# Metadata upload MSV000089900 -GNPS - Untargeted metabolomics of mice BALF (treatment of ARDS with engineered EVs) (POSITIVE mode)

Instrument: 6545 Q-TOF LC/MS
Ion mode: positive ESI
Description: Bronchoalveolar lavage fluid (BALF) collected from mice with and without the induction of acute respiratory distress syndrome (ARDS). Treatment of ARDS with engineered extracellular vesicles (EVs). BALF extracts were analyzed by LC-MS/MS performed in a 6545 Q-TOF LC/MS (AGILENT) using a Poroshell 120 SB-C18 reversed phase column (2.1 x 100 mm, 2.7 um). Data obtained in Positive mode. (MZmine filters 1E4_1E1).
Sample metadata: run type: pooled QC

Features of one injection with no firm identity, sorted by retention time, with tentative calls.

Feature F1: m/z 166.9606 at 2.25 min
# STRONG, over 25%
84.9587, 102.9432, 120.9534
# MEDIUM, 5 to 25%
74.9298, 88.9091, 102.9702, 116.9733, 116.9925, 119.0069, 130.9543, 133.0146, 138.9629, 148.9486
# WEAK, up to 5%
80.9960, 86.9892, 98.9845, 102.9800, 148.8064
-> Reads as inorganic or metal-containing ion.

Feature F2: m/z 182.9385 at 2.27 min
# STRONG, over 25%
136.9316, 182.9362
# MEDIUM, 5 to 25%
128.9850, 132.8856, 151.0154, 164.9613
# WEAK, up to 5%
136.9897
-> Reads as inorganic or metal-containing ion. This scan alone may not settle the call.

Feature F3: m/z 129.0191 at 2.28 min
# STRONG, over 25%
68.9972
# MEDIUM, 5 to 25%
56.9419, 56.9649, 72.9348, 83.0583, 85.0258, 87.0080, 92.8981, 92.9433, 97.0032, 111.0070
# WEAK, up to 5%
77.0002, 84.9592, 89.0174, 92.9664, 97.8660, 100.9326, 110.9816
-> Tentative composition C5H5O4+.
Peaks:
- 68.9972 C3HO2+ loss of C2H4O2
- 87.0080 C3H3O3+ loss of C2H2O
- 111.0070 C5H3O3+ loss of H2O

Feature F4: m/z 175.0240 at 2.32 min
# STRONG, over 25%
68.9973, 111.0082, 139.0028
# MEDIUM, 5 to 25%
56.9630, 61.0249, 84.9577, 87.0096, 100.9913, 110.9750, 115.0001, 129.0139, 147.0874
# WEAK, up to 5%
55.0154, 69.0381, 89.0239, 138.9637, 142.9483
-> Ion C6H7O6+, likely [M+H]+ of C6H6O6; structure open. This scan alone may not settle the call.
Peaks:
- 68.9973 C3HO2+
- 89.0239 C3H5O3+ loss of C3H2O3
- 111.0082 C5H3O3+ loss of CH2O2 + H2O
Possible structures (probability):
- 3,4-dihydroxyhexa-2,4-dienedioic acid, O=C(O)C=C(O)C(O)=CC(=O)O as [M+H]+ (15%)
- Citric acid, O=C(O)CC(O)(CC(=O)O)C(=O)O as [M+H-H2O]+ (9%)
- Aconitic acid, O=C(O)C=C(CC(=O)O)C(=O)O as [M+H]+ (8%)
- 2,4-dioxohexanedioic acid, O=C(O)CC(=O)CC(=O)C(=O)O as [M+H]+ (in silico) (3%)
- not listed (65%)

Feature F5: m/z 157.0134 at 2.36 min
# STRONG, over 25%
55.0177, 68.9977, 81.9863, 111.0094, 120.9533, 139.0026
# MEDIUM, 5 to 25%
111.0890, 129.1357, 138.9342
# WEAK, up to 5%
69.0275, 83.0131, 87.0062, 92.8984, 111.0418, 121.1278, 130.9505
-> Ion C6H5O5+, likely [M+H]+ of C6H4O5; structure open. This scan alone may not settle the call.
Peaks:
- 55.0177 C3H3O+
- 68.9977 C3HO2+ loss of C3H4O3
Possible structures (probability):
- 2-hydroxy-6-oxopyran-4-carboxylic acid, O=C(O)c1cc(O)oc(=O)c1 as [M+H]+ (8%)
- Citric acid, O=C(O)CC(O)(CC(=O)O)C(=O)O as [M+H-2H2O]+ (6%)
- 4-hydroxy-6-oxopyran-3-carboxylic acid, O=C(O)c1coc(=O)cc1O as [M+H]+ (6%)
- not listed (80%)

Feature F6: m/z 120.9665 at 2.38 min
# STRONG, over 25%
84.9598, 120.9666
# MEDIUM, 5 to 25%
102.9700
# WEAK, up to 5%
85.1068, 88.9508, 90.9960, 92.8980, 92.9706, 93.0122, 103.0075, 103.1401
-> Reads as inorganic or metal-containing ion.

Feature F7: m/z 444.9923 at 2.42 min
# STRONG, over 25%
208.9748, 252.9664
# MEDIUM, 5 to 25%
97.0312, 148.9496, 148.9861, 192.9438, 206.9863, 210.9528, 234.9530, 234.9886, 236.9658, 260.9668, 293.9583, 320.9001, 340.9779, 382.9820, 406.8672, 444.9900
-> Reads as inorganic or metal-containing ion.

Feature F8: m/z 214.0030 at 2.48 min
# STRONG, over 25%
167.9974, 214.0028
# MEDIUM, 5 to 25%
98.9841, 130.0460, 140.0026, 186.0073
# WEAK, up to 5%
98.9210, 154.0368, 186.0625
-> Mass differences fit CO to 186.0073, CH2O2 to 167.9974, C2H2O3 to 140.0026. Tentative formulas, best first: C7H5ClN3O3+ 0.38. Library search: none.

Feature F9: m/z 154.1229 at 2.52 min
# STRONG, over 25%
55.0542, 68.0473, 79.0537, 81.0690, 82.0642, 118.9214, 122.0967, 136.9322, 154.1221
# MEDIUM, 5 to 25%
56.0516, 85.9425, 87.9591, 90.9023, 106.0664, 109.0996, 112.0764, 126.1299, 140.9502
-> Tentative composition C9H16NO+.

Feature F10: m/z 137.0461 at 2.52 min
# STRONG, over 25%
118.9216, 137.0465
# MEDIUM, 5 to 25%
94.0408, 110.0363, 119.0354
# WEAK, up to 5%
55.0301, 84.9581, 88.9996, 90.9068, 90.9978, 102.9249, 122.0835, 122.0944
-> Ion C5H5N4O+, likely [M+H]+ of C5H4N4O; structure open.

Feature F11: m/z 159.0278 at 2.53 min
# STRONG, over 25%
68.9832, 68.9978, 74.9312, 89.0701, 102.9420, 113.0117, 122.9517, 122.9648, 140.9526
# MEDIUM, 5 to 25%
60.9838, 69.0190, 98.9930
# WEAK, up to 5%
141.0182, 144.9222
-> The ion is C5H4N4NaO+. Another ion of the same compound would help confirm this. Some main peaks are unassigned, so the spectrum may be mixed.

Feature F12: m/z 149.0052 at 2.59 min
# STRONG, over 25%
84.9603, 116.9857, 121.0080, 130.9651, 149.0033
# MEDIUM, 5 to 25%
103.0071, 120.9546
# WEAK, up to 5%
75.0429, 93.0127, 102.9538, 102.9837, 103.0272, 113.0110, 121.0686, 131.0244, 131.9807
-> Reads as inorganic or metal-containing ion.

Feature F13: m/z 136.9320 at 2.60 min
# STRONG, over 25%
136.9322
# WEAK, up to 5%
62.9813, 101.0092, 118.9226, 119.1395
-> Reads as inorganic or metal-containing ion. This scan alone may not settle the call.

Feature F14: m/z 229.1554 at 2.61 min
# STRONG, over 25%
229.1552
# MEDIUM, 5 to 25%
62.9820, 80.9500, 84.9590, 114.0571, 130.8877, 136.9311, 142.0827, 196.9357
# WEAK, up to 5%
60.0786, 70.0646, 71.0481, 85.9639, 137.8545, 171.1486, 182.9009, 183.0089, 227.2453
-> Tentative composition C11H21N2O3+. Another ion of the same compound would help confirm this.

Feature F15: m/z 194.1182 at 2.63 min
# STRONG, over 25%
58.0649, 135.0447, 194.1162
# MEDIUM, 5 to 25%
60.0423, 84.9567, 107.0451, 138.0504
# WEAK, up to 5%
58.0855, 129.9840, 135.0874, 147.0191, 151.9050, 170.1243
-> Mass differences fit C3H9N to 135.0447. Tentative formulas, best first: C11H16NO2+ 0.45. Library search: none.

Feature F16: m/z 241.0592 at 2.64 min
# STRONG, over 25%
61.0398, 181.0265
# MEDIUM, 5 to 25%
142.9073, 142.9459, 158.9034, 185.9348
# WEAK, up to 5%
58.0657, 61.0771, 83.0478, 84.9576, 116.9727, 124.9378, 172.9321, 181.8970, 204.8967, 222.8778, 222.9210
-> Tentative formulas, best first: C6H14N2O6P+ 0.11. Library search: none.

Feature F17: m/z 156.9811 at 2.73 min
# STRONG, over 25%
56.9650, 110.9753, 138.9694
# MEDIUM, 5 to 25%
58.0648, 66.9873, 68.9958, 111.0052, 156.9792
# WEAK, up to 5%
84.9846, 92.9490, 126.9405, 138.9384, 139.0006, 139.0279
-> Reads as inorganic or metal-containing ion.

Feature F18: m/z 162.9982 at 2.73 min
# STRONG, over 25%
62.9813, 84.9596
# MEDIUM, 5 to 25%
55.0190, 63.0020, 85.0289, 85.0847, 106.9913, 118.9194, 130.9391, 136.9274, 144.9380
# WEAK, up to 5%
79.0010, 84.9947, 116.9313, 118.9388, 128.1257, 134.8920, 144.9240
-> Reads as inorganic or metal-containing ion.

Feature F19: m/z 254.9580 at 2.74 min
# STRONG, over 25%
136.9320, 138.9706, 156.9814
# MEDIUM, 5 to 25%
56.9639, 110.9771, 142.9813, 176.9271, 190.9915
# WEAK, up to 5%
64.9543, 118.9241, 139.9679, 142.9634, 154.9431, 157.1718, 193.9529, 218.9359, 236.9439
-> Reads as inorganic or metal-containing ion.

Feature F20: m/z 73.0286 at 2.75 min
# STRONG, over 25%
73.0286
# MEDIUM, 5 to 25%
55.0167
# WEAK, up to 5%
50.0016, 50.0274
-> Ion C3H5O2+, likely [M+H]+ of C3H4O2; structure open.

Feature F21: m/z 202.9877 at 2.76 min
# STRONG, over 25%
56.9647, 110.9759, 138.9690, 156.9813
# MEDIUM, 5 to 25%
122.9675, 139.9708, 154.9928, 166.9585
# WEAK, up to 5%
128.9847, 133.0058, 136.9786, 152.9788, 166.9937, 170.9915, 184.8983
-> Reads as inorganic or metal-containing ion.

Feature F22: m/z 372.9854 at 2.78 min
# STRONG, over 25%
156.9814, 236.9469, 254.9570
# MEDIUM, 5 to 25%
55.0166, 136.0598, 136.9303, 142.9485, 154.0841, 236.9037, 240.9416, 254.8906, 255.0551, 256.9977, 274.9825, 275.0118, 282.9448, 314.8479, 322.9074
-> Reads as inorganic or metal-containing ion.

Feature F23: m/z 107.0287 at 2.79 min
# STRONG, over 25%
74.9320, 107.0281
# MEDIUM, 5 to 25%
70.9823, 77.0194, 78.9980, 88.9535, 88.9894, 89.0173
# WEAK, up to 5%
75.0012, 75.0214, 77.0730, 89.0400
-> Mass differences fit H2O to 89.0173, C2H4 to 78.9980. No formula scored well. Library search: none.

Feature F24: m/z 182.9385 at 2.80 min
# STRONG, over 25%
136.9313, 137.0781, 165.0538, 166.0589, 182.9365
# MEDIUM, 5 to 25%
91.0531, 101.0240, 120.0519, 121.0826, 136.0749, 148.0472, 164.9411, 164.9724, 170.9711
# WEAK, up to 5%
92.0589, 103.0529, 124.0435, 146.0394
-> Tentative composition C5H2ClNaO2P+. This scan alone may not settle the call.

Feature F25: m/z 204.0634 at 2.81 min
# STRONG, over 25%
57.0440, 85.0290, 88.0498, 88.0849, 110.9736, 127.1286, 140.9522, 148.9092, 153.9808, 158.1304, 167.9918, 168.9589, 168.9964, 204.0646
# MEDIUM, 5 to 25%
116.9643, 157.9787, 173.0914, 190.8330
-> The ion is C9H11NNaO3+. Another ion of the same compound would help confirm this. Some main peaks are unassigned, so the spectrum may be mixed.
